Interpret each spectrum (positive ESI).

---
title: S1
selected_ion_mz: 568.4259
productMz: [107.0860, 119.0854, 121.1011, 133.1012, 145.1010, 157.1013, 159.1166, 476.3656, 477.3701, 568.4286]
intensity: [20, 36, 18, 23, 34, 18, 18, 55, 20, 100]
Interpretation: Ranked ion formulas (unconfirmed): C36H59NO2P+ 0.10. Small ions: 159.1166 C12H15+, 157.1013 C12H13+, 145.1010 C11H13+, 133.1012 C10H13+, 121.1011 C9H13+, 119.0854 C9H11+, 107.0860 C8H11+. RT 1002 s.

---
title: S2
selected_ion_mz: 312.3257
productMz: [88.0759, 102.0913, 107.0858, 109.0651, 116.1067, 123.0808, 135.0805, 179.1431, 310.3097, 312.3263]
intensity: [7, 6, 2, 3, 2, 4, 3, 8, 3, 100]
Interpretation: Best ion formula, uncertain: C20H42NO+. This scan alone may not settle the call. RT 1005 s.
Peak assignments: 312.3263: precursor; 116.1067: C6H14NO+; 107.0858: C8H11+; 102.0913: C5H12NO+; 88.0759: C4H10NO+

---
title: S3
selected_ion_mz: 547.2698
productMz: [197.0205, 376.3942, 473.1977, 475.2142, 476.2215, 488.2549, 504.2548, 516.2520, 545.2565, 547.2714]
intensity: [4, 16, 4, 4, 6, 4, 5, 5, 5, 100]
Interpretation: No annotation. RT 1011 s.

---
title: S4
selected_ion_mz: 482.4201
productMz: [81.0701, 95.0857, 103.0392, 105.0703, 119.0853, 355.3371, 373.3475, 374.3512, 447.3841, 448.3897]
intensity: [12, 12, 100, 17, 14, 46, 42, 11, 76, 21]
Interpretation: A weak lead: MG 26:3, C29H52O4, [M+NH4]+. RT 1014 s.
Peak assignments: 447.3841: C29H51O3+ loss of H2O + NH3; 373.3475: C26H45O+; 355.3371: C26H43+; 119.0853: C9H11+; 105.0703: C8H9+; 103.0392: C4H7O3+; 95.0857: C7H11+; 81.0701: C6H9+

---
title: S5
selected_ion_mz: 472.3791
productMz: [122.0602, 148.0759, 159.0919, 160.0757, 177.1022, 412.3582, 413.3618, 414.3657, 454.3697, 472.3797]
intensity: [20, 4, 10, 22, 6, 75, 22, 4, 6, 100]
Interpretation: Ranked ion formulas (unconfirmed): C30H50NO3+ 0.82. Assuming C30H50NO3+: fragment formulas: 454.3697 C30H48NO2+, 412.3582 C28H46NO+, 160.0757 C10H10NO+, 148.0759 C9H10NO+, 122.0602 C7H8NO+. Losses from the precursor: C2H4O2 to 412.3582. RT 1015 s.

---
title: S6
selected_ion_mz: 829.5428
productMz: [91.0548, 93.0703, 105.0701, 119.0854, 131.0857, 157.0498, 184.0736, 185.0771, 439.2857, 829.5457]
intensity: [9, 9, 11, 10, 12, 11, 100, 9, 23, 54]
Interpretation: Small ions: 131.0857 C10H11+, 119.0854 C9H11+, 105.0701 C8H9+, 93.0703 C7H9+, 91.0548 C7H7+. RT 1029 s.

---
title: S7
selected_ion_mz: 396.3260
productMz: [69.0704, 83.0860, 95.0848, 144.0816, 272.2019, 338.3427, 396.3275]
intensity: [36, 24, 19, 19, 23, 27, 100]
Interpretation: Best ion formula, uncertain: C27H42NO+. This scan alone may not settle the call. RT 1037 s.
Peak assignments: 396.3275: precursor; 272.2019: C18H26NO+; 95.0848: C7H11+; 83.0860: C6H11+; 69.0704: C5H9+

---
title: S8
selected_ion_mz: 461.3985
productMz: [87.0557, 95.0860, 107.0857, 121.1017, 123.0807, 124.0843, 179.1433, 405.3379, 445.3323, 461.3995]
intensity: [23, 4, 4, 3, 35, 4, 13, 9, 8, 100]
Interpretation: Losses from the precursor: C4H8 to 405.3379. Small ions: 123.0807 C8H11O+, 121.1017 C9H13+, 107.0857 C8H11+, 95.0860 C7H11+, 87.0557 C3H7N2O+. RT 1042 s.

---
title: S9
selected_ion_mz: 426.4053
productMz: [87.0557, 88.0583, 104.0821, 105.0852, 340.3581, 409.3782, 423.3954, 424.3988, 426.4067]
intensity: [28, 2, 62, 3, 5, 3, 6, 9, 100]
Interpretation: Ranked ion formulas (unconfirmed): C25H52N3O2+ 0.73. If right, neutral C25H51N3O2, [M+H]+. Assuming C25H52N3O2+: fragments: 409.3782 C25H49N2O2+, 340.3581 C22H46NO+, 104.0821 C3H10N3O+, 87.0557 C3H7N2O+. RT 1056 s.

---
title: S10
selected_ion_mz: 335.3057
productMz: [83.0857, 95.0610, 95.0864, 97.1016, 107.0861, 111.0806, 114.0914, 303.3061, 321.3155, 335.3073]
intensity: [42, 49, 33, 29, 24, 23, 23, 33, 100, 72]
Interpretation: Small ions: 114.0914 C6H12NO+, 111.0806 C7H11O+, 107.0861 C8H11+, 97.1016 C7H13+, 95.0864 C7H11+, 95.0610 C5H7N2+, 83.0857 C6H11+. RT 1064 s.

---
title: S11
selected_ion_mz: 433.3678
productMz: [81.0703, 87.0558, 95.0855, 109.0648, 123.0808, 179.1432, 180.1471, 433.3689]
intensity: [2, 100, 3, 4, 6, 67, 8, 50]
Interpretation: Small ions: 123.0808 C8H11O+, 87.0558 C3H7N2O+. RT 1068 s.

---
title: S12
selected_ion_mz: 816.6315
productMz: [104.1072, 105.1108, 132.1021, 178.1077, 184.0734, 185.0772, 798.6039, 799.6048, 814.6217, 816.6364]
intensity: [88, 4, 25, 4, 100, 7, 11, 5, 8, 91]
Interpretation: Small ions: 132.1021 C6H14NO2+, 104.1072 C5H14NO+. RT 1072 s.

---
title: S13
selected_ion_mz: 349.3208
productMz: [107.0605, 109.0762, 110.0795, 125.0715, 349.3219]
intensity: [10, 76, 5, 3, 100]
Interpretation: Best ion formula, uncertain: C22H41N2O+. RT 1075 s.
Peak assignments: 349.3219: precursor; 125.0715: C6H9N2O+; 109.0762: C6H9N2+; 107.0605: C6H7N2+

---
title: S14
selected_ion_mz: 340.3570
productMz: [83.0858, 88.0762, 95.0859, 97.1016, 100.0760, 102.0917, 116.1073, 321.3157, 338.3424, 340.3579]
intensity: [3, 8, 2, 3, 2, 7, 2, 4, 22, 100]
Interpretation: Ion C22H46NO+, likely [M+H]+ of C22H45NO; structure open. RT 1077 s.

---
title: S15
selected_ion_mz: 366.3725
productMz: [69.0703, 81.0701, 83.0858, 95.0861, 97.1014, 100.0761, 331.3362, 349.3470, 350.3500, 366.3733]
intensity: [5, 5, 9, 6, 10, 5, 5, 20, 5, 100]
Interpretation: Ion C24H48NO+, likely [M+H]+ of C24H47NO; structure open. RT 1078 s.
Peak assignments: 366.3733: precursor; 349.3470: C24H45O+ loss of NH3; 331.3362: C24H43+ loss of H2O + NH3; 100.0761: C5H10NO+; 97.1014: C7H13+; 95.0861: C7H11+; 83.0858: C6H11+; 81.0701: C6H9+; 69.0703: C5H9+

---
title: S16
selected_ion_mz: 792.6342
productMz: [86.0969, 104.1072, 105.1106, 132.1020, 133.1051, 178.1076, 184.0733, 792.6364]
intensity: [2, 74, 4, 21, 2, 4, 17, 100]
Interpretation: Best ion formula, uncertain: C47H86NO8+. RT 1079 s.
Peak assignments: 184.0733: C9H12O4+•; 178.1076: C7H16NO4+; 132.1020: C6H14NO2+; 104.1072: C5H14NO+

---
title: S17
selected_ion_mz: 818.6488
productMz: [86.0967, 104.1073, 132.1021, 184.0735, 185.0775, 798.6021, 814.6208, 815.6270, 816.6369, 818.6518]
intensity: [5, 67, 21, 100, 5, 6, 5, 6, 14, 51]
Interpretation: Small ions: 132.1021 C6H14NO2+, 104.1073 C5H14NO+. RT 1081 s.

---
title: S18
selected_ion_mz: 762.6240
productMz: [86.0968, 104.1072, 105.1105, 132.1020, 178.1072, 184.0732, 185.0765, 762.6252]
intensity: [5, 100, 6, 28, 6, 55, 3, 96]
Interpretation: A weak lead: PC O-35:1, C43H86NO7P, [M+H]+. The selected precursor is its M+2 isotope peak. RT 1095 s.

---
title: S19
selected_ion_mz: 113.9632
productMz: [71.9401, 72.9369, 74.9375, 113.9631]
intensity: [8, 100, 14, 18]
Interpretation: Likely inorganic or metal-containing ion. RT 1334 s.

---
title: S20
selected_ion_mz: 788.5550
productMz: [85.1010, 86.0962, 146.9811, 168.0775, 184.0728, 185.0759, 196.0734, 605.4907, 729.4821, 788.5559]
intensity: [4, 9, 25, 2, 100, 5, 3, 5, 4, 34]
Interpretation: Best ion formula, uncertain: C44H80NNaO7P+. This scan alone may not settle the call. RT 1497 s.
Peak assignments: 788.5559: precursor; 146.9811: C2H5NaO4P+; 86.0962: C5H12N+; 85.1010: C6H13+

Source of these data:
Species: Callyspongia (sponge)
Material: frozen sponge tissue
Setting: Solomon Islands
Method: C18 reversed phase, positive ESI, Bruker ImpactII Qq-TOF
Extract: dichloromethane-methanol (1:1)
Study: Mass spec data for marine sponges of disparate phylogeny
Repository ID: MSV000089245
